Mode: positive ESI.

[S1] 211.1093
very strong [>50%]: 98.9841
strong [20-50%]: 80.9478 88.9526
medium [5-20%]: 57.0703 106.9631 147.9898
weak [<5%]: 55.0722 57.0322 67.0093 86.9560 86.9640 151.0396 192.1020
Likely formula C8H19O4P ([M+H]+, ion C8H20O4P+). Retention 6.2 min.

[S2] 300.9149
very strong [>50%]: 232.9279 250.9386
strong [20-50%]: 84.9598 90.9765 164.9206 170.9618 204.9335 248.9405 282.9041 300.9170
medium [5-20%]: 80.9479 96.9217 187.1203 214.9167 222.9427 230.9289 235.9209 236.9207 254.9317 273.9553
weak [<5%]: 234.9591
Reads as inorganic or metal-containing ion. Confidence 0.80. Retention 0.2 min.

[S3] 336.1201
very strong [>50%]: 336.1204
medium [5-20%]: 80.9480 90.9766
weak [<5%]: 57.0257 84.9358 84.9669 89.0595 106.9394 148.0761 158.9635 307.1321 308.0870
Composition C18H19NNaO4+; not identified further. This ion alone may not settle the call. Retention 6.4 min.

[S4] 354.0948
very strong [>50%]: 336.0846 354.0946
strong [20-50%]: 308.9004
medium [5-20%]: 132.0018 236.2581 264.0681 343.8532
Ion formula probably C17H17NNaO6+. This ion alone may not settle the call. Retention 3.3 min.

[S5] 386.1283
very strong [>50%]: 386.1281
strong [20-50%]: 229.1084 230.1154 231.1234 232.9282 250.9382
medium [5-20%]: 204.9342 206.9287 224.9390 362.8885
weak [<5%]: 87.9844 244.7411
Ion formula probably C18H20N5O3S+. Retention 4.6 min.

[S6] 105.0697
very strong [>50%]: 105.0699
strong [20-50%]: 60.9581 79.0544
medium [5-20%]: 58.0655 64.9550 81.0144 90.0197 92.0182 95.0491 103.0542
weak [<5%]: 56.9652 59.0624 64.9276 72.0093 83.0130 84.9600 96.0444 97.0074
Ion formula probably C8H9+. Retention 4.4 min.

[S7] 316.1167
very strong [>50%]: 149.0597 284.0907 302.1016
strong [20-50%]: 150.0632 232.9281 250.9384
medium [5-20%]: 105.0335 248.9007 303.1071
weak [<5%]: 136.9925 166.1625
Likely formula C17H17NO5 ([M+H]+, ion C17H18NO5+). Confidence 0.83. Retention 3.9 min.
Peak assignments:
- 302.1016 C16H16NO5+ loss of CH2
- 284.0907 C16H14NO4+ loss of CH4O
- 149.0597 C9H9O2+ loss of C8H9NO3
- 105.0335 C7H5O+

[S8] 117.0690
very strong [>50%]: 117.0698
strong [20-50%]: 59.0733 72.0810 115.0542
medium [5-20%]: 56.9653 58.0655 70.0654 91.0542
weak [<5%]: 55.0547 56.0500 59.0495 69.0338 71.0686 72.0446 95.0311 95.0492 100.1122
Formula: undetermined. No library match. Retention 4.4 min.

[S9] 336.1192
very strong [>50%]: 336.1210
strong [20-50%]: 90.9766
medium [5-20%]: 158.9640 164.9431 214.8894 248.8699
Ion formula probably C18H19NNaO4+. This ion alone may not settle the call. Retention 7.9 min.

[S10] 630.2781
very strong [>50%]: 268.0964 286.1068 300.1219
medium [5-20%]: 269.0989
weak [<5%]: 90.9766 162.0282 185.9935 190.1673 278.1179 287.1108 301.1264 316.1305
Candidate ion formulas, none certain: C33H41N3NaO8+, score 0.16. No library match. Retention 4.9 min.

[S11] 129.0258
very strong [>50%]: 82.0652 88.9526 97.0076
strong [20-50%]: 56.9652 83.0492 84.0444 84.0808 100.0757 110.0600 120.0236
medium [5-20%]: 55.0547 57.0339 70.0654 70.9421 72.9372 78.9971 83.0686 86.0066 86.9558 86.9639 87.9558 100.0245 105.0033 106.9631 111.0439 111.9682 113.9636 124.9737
Formula: undetermined. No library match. Retention 0.4 min.

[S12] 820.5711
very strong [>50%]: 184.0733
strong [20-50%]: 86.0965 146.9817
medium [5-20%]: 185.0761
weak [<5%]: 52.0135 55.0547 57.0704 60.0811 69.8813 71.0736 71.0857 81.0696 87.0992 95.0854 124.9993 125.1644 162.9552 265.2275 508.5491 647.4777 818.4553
Ion formula probably C43H83NO11P+. Confidence 0.63. Retention 7.6 min.
Peak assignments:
- 184.0733 C5H15NO4P+
- 86.0965 C5H12N+
